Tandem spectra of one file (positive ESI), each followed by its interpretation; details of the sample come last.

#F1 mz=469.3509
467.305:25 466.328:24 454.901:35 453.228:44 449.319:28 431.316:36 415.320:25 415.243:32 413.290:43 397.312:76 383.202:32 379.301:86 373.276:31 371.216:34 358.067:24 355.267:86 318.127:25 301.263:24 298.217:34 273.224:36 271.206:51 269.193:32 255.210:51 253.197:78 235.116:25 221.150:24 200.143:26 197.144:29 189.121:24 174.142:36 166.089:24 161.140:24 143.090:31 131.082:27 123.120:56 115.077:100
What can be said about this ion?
Ion formula probably C27H49O6+. Some main peaks are unassigned, so the spectrum may be mixed. Eluted at 4.6 min.

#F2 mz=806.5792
806.575:5[C46H80NO10+ (precursor)] 804.580:5 803.565:5 791.412:1 790.558:8 789.555:13 417.262:4 413.306:4 412.305:18[C23H42NO5+] 395.280:3 379.287:2 378.274:3 377.268:19[C23H37O4+] 374.287:2 373.271:8[C24H37O3+] 361.267:3 360.260:14 359.256:62[C23H35O3+] 355.258:6 343.253:4 342.251:27 341.247:100[C23H33O2+] 323.237:9[C23H31O+] 282.232:2 281.224:3 247.166:3 245.153:1 239.178:2 233.145:2 231.137:3 213.163:4 199.149:2 185.135:3 175.144:1 171.118:2 161.130:2
What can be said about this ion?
Tentatively Norcholic acid, CC(CC(=O)O)C1CCC2C3C(O)CC4CC(O)CCC4(C)C3CC(O)C12C or a related isomer (C23H38O5, [2M+NH4]+). Another ion of the same compound would help confirm this. Confidence 0.67. Eluted at 5.1 min.

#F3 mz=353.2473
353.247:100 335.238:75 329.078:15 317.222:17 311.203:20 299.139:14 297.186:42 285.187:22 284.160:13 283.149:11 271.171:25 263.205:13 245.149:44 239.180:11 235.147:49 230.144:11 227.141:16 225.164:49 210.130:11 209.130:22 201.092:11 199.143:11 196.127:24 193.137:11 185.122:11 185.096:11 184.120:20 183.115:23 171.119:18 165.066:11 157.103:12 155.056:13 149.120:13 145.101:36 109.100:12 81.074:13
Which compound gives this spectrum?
Ion formula probably C24H33O2+. Eluted at 5.1 min.

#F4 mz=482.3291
482.328:100[C27H48NO4S+ (precursor)] 465.319:12 464.318:76[C27H46NO3S+ (H2O lost)] 462.354:6 462.285:6 462.248:6 447.311:16 446.311:72 435.325:7 434.323:12[C26H44NO4+ (CH4S lost)] 429.300:7 428.297:54[C27H42NOS+ (3 H2O lost)] 387.264:6 381.234:16 355.263:27[C24H35O2+] 337.249:20 268.170:9 239.179:7[C18H23+] 227.177:6 223.147:6[C17H19+] 221.135:6[C14H21S+] 211.146:9 209.134:6 199.150:7[C12H23S+] 191.127:7[C9H19O4+] 187.145:12 187.109:8 173.130:7 161.115:6 159.116:14[C12H15+] 145.100:6[C11H13+] 143.085:11[C11H11+] 121.099:8 119.085:9[C9H11+] 92.052:20[C3H10NS+] 75.026:66[C3H7S+]
Identity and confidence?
Likely formula C27H47NO4S ([M+H]+, ion C27H48NO4S+). Likely class: Steroids and steroid derivatives. A better scan would help confirm this. Confidence 0.90. Eluted at 5.2 min.
Chance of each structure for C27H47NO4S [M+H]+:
CSCCNC(=O)CCC(C)C1CCC2C3C(O)C(O)C4CC(O)CCC4(C)C3CCC12C 0.24
CSCCNC(=O)CCC(C)C1CCC2C3C(O)CC4CC(O)CCC4(C)C3CC(O)C12C 0.10
CSCCNC1CCC2(C)C(C1)CC(O)C1C2CC(O)C2(C)C(C(C)CCC(=O)O)CCC12 0.07
none of these 0.59

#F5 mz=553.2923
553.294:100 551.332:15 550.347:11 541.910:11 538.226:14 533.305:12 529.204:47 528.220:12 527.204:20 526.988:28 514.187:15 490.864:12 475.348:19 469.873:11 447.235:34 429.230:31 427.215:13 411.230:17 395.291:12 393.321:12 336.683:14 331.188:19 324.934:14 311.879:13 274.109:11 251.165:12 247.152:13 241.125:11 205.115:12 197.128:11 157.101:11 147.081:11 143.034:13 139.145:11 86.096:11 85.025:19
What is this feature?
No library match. Formula: undetermined. By mass alone: 157.101 C12H13+, 86.096 C5H12N+. Commonly read as 86.096 (leucine or isoleucine immonium), though other structures fit. Eluted at 5.3 min.

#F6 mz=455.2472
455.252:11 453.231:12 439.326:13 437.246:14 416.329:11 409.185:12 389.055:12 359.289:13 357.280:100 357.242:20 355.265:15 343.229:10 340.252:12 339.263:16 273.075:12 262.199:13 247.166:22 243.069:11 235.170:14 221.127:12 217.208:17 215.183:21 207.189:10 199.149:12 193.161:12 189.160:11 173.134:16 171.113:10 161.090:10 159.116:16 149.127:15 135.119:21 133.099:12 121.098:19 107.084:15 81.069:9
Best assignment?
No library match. Formula: undetermined. By mass alone: 159.116 C12H15+, 149.127 C6H17N2O2+. Eluted at 5.3 min.

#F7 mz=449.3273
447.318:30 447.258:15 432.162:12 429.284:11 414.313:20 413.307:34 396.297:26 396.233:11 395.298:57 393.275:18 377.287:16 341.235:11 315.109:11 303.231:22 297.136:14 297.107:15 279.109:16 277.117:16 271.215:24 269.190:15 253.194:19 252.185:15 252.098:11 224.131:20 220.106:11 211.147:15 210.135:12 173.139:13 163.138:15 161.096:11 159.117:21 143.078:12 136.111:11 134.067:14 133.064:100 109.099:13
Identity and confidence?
Ion formula probably C27H45O5+. A better scan would help confirm this. Eluted at 5.4 min.

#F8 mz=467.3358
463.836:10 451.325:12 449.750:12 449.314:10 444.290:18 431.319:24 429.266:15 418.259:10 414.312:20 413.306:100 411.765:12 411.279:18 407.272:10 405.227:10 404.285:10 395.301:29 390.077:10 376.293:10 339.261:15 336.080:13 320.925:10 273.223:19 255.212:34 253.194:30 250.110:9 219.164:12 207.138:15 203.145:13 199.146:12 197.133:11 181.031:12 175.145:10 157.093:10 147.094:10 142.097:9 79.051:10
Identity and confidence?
Ion formula probably C27H47O6+. Some main peaks are unassigned, so the spectrum may be mixed. Eluted at 5.5 min.

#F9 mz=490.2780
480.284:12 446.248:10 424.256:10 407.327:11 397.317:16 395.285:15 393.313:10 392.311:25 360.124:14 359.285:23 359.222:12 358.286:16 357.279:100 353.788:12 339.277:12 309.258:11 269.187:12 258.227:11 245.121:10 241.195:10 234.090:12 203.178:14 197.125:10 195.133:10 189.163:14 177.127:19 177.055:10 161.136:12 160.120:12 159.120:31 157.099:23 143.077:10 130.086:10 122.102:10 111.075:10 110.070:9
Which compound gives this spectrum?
Ion formula probably C27H40NO7+. Eluted at 5.7 min.

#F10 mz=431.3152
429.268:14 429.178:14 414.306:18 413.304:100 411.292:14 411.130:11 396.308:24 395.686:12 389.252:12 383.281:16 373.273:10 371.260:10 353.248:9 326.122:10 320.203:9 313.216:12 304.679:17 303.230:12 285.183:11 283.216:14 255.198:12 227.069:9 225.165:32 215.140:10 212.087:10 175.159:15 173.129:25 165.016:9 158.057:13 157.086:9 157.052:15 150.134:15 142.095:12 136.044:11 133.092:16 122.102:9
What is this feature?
Ion formula C27H43O4+; adduct and structure open. Some main peaks are unassigned, so the spectrum may be mixed. Eluted at 5.7 min.

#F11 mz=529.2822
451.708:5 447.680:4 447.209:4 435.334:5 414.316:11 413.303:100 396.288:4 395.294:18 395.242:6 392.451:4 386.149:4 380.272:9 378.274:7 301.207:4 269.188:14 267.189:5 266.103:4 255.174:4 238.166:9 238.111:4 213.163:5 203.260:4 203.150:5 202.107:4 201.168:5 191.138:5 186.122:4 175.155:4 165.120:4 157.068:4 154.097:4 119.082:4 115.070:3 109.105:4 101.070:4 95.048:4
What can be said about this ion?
Ion formula C27H45O8S+; adduct and structure open. Some main peaks are unassigned, so the spectrum may be mixed. Eluted at 5.7 min.

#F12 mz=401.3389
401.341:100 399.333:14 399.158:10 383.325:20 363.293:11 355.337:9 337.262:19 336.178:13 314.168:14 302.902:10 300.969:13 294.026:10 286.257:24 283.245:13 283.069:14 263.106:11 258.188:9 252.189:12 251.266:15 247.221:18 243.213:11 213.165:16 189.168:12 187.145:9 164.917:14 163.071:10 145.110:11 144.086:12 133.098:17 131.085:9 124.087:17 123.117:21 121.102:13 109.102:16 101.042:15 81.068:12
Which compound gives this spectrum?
Ion formula probably C27H45O2+. The call may need more than this one scan. Some main peaks are unassigned, so the spectrum may be mixed. Eluted at 6.0 min.

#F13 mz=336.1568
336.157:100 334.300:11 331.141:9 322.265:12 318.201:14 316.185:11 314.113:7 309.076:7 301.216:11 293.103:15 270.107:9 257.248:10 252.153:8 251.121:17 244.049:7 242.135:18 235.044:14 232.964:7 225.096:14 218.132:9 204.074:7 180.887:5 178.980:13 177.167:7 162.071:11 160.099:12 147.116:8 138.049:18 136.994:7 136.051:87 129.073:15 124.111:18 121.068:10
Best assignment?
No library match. Formula: undetermined. By mass alone: 147.116 C11H15+, 124.111 C8H14N+. Eluted at 6.1 min.

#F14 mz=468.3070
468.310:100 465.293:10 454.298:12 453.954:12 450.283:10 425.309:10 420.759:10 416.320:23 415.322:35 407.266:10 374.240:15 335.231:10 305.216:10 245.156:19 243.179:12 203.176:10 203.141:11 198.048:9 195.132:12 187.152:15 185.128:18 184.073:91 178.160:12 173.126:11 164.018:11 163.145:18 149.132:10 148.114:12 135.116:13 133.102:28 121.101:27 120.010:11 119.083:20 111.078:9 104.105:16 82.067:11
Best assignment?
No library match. Formula: undetermined. By mass alone: 149.132 C11H17+, 135.116 C10H15+, 121.101 C9H13+. Eluted at 6.7 min.

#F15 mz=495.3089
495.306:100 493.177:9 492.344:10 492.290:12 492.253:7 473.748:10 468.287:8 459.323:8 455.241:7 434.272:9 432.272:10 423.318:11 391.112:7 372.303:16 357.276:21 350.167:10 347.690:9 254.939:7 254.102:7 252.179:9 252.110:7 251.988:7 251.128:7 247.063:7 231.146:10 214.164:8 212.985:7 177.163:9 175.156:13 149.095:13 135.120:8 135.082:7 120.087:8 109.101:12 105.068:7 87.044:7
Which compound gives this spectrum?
Ion formula C29H44NaO5+; adduct and structure open. Another ion of the same compound would help confirm this. Eluted at 6.7 min.

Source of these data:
Source: Mus musculus
Acquired on: maXis
Title: CalTech murine model autism study
Tags: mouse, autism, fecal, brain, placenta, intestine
